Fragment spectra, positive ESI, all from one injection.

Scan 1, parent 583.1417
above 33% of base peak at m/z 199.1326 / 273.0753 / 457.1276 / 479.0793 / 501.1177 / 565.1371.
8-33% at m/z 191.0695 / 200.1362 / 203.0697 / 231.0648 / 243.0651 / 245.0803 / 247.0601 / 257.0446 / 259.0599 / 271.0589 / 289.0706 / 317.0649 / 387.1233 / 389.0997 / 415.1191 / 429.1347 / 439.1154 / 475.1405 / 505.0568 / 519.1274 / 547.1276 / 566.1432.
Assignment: Ion C29H27O13+, likely [M+H]+ of C29H26O13; structure open. Retention 4.4 min.

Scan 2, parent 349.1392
above 33% of base peak at m/z 272.0914 [C15H14NO4+ (C2H7NO2 lost)].
8-33% at m/z 218.0806 [C12H12NO3+ (C5H9NO3 lost)] / 273.0959 / 314.1019 [C17H16NO5+ (H2O + NH3 lost)].
below 8% at m/z 81.0687 / 83.0479 / 95.0842 / 107.0841 / 109.1010 / 121.1009 / 133.1009 / 145.1012 / 249.0217 / 269.0809 [C16H13O4+ (CH8N2O2 lost)] / 274.0464 / 275.0715 / 285.0752 / 296.0912 [C17H14NO4+ (2 H2O + NH3 lost)] / 303.0647 / 305.0115 / 313.0712 / 315.1101 / 330.2138 / 331.0588 / 331.0847 / 331.1492 / 331.1906 / 332.1140.
Assignment: Ion formula probably C17H21N2O6+. Retention 4.3 min.

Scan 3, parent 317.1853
above 33% of base peak at m/z 134.0962 [C9H12N+ (C9H13NO3 lost)].
8-33% at m/z 86.0963 [C5H12N+] / 128.1068 [C7H14NO+ (C11H11NO2 lost)].
below 8% at m/z 135.0996 / 156.1017 / 317.1842 [C18H25N2O3+ precursor].
Assignment: Ion formula probably C18H25N2O3+. Class: Carboxylic acids and derivatives. Retention 4.4 min.
Structure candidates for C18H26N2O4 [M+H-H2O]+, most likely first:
- 0.34 Simplicilliumtide H, CCC(C)C(NC(C)=O)C(=O)N(C)C(Cc1ccccc1)C(=O)O
- 0.06 CC(=O)NC(CC(C)C)C(=O)N(C)C(Cc1ccccc1)C(=O)O (in silico)
- 0.60 not listed

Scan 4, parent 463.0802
above 33% of base peak at m/z 314.0476 [C16H12NO4S+ (C4H7NO5 lost)] / 358.0373 [C17H12NO6S+ (C3H7NO3 lost)] / 376.0478 [C17H14NO7S+ (C3H5NO2 lost)] / 445.0687 [C20H17N2O8S+ (H2O lost)] / 463.0798 [C20H19N2O9S+ precursor].
8-33% at m/z 85.0647 [C5H9O+] / 113.0596 [C6H9O2+] / 267.1740 / 284.0373 [C15H10NO3S+ (C5H9NO6 lost)] / 285.1844 / 286.0523 [C15H12NO3S+ (C5H7NO6 lost)] / 297.2206 / 312.0321 [C16H10NO4S+ (C4H9NO5 lost)] / 315.0509 / 377.0508 / 399.0635 [C19H15N2O6S+ (CH2O2 + H2O lost)] / 408.2606 / 409.2720 / 417.0737 [C19H17N2O7S+ (CH2O2 lost)] / 426.2709 / 427.2827 / 445.2932 / 446.0715.
below 8% at m/z 273.0753 / 299.0243 / 330.0426 [C16H12NO5S+ (C4H7NO4 lost)] / 427.0571 / 444.2812.
Assignment: Ion formula probably C20H19N2O9S+. This ion alone may not settle the call. Retention 4.3 min.

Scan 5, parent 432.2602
above 33% of base peak at m/z 58.0653 [C3H8N+] / 199.1440 [C10H19N2O2+] / 302.1494 [C16H20N3O3+ (C6H14N2O lost)] / 312.1701 [C18H22N3O2+ (C4H12N2O2 lost)] / 415.2329 [C22H31N4O4+ (NH3 lost)].
8-33% at m/z 74.0599 [C3H8NO+] / 86.0963 [C5H12N+] / 115.0864 [C5H11N2O+] / 132.0806 [C9H10N+] / 134.0963 [C9H12N+] / 143.0813 [C6H11N2O2+] / 160.0756 [C10H10NO+] / 171.1489 [C9H19N2O+] / 188.0708 [C11H10NO2+] / 189.1022 [C11H13N2O+] / 210.1599 [C11H20N3O+] / 217.0981 / 238.1548 [C12H20N3O2+ (C10H14N2O2 lost)] / 243.0648 [C14H11O4+ (C8H23N5 lost)] / 256.1809 [C16H22N3+ (C6H12N2O4 lost)] / 261.0750 / 273.0751 / 313.1746 / 318.1444 [C16H20N3O4+ (C6H14N2 lost)] / 330.1803 [C18H24N3O3+ (C4H10N2O lost)] / 358.2114 [C20H28N3O3+ (C2H6N2O lost)] / 392.0659 / 416.2367.
Assignment: [M+NH4]+ of C22H30N4O4; a weak lead is Tentoxin, CC(C)CC1NC(=O)C(C)N(C)C(=O)CNC(=O)C(=Cc2ccccc2)N(C)C1=O or something close to it. Retention 4.3 min.
Structure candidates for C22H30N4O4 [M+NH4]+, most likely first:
- 0.63 Tentoxin, CC(C)CC1NC(=O)C(C)N(C)C(=O)CNC(=O)C(=Cc2ccccc2)N(C)C1=O
- 0.37 not listed

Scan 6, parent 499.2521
above 33% of base peak at m/z 338.1678 [C14H25N3NaO5+ (C10H11NO lost)].
8-33% at m/z 140.0316 [C4H7NNaO3+] / 207.0736 [C8H12N2NaO3+] / 225.0841 [C8H14N2NaO4+] / 339.1707 / 499.2517 [C24H36N4NaO6+ precursor].
below 8% at m/z 226.0874 / 292.1628 / 320.1578.
Assignment: Ion formula probably C24H36N4NaO6+. Retention 4.3 min.

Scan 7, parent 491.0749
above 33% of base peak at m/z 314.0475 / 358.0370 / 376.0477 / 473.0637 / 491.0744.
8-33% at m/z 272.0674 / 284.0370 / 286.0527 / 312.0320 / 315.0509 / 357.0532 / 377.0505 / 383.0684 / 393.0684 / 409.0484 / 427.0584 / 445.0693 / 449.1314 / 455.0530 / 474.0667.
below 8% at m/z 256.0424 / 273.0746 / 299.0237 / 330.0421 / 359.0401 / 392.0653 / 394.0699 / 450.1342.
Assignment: Precursor loses H2O to 473.0637, 2 H2O to 455.0530, CH2O2 to 445.0693, CH2O2 + H2O to 427.0584. Candidate ion formulas, none certain: C21H19N2O10S+, score 0.19. Retention 4.4 min.

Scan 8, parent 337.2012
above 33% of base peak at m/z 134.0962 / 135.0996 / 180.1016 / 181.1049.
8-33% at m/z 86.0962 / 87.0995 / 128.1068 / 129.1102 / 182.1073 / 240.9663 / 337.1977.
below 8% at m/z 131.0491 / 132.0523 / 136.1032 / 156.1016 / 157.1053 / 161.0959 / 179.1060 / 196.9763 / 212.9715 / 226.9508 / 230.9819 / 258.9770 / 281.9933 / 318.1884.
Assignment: Small ions: 134.0962 C9H12N+, 128.1068 C7H14NO+, 86.0962 C5H12N+. Possible markers: 86.0962 (leucine or isoleucine immonium). Retention 4.4 min.

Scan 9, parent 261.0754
above 33% of base peak at m/z 217.0854 [C13H13O3+ (CO2 lost)] / 261.0757 [C14H13O5+ precursor].
8-33% at m/z 158.0598 / 173.0709 / 177.0906 [C11H13O2+ (C3O3 lost)] / 187.0751 [C12H11O2+ (C2H2O3 lost)] / 205.0856 [C12H13O3+ (C2O2 lost)] / 215.0686 / 233.0805 [C13H13O4+ (CO lost)] / 243.0646 [C14H11O4+ (H2O lost)].
below 8% at m/z 99.0440 / 125.0960 / 146.0598 / 157.0760 / 173.0945 / 174.0543 / 175.0875 / 189.0905 [C12H13O2+ (C2O3 lost)] / 191.0699 [C11H11O3+ (C3H2O2 lost)] / 199.0744 [C13H11O2+ (CH2O3 lost)] / 201.0674 / 202.0494 / 215.1425 / 216.0180 / 218.0888 / 219.0649 [C12H11O4+ (C2H2O lost)] / 232.0692 / 243.1371.
Assignment: Ion C14H13O5+, likely [M+H]+ of C14H12O5; structure open. Retention 4.4 min.
Structure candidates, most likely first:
- 0.18 1-deoxyrubralactone, COc1cc(O)c2c(=O)oc3c(c2c1)C(C)CC3=O as [M+H]+
- 0.07 Alternarienonic acid, COc1cc(O)c(C(=O)O)c(C2=C(C)CC(O)C2=O)c1 as [M+H-H2O]+
- 0.75 not listed

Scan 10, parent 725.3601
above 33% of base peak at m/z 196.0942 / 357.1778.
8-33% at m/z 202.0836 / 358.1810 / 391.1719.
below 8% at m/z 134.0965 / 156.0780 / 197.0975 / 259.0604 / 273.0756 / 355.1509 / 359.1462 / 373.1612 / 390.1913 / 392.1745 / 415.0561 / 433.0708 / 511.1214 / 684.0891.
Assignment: Ion formula probably C33H57O17+. This ion alone may not settle the call. Retention 4.4 min.

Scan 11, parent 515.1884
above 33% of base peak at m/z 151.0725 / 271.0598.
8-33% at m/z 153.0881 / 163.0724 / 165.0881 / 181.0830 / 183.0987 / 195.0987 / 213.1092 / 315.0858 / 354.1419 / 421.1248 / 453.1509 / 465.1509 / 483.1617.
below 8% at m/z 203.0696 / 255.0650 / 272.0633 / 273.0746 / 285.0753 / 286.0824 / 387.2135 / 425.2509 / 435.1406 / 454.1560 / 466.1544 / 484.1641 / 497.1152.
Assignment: Precursor loses CH4O to 483.1617. Candidate ion formulas, none certain: C25H32NaO10+, score 0.12. Retention 4.4 min.

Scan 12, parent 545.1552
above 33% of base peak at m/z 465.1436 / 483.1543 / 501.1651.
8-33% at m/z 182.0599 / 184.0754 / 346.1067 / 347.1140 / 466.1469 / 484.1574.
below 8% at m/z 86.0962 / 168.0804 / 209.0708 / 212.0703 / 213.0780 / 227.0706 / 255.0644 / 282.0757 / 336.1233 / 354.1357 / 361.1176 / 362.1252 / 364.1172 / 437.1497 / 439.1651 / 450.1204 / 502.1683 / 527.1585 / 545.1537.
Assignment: Precursor loses CO2 to 501.1651. Candidate ion formulas, none certain: C30H29N2O4S2+, score 0.32. Retention 4.3 min.

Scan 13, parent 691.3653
above 33% of base peak at m/z 196.0941 [C8H15NNaO3+] / 357.1777 [C18H26N2NaO4+].
8-33% at m/z 202.0835 [C10H13NNaO2+] / 358.1809.
below 8% at m/z 134.0961 / 156.0782 / 197.0976.
Assignment: Ion formula probably C36H52N4NaO8+. Class: Carboxylic acids and derivatives. Retention 4.4 min.

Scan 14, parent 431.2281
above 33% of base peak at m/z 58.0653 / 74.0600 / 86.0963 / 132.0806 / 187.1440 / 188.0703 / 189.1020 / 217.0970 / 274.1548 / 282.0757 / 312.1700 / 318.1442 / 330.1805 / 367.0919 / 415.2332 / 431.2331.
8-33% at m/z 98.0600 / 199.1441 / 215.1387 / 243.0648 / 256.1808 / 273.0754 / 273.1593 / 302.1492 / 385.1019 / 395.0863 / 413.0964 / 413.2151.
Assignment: Candidate ion formulas, none certain: C22H31N4O5+, score 0.73. The first would be C22H30N4O5 as [M+H]+. If C22H31N4O5+: main product ions: 330.1805 C18H24N3O3+, 318.1442 C16H20N3O4+, 312.1700 C18H22N3O2+, 302.1492 C16H20N3O3+, 274.1548 C15H20N3O2+, 273.1593 C16H21N2O2+, 273.0754 C15H13O5+, 256.1808 C16H22N3+, 243.0648 C14H11O4+, 217.0970 C12H13N2O2+, 215.1387 C10H19N2O3+, 199.1441 C10H19N2O2+, 189.1020 C11H13N2O+, 188.0703 C11H10NO2+, 187.1440 C9H19N2O2+, 132.0806 C9H10N+, 98.0600 C5H8NO+, 86.0963 C5H12N+, 74.0600 C3H8NO+, 58.0653 C3H8N+. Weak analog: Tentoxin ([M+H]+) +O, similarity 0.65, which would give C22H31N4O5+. Retention 4.3 min.

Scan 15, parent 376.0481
above 33% of base peak at m/z 358.0373 [C17H12NO6S+ (H2O lost)] / 376.0476 [C17H14NO7S+ precursor].
8-33% at m/z 284.0370 [C15H10NO3S+ (C2H4O4 lost)] / 312.0320 [C16H10NO4S+ (CH2O2 + H2O lost)] / 359.0400.
below 8% at m/z 85.0283 / 109.1009 / 145.1009 / 177.0882 / 199.1322 / 201.1633 / 207.0991 / 252.0108 / 256.0424 [C14H10NO2S+ (C3H4O5 lost)] / 270.0754 / 271.0832 / 272.0917 / 280.0063 / 285.0210 / 286.0524 / 297.0083 / 303.0309 / 313.0352 / 314.0472 / 330.0423 / 331.0635 / 359.1449.
Assignment: Ion C17H14NO7S+, likely [M+H]+ of C17H13NO7S; structure open. Retention 4.3 min.

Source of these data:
Source: Alternaria
Instrument: Q Exactive
This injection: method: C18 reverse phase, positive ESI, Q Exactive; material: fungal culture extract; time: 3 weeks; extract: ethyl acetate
Title: Chemical and Genetic Fungal Diversity
Repository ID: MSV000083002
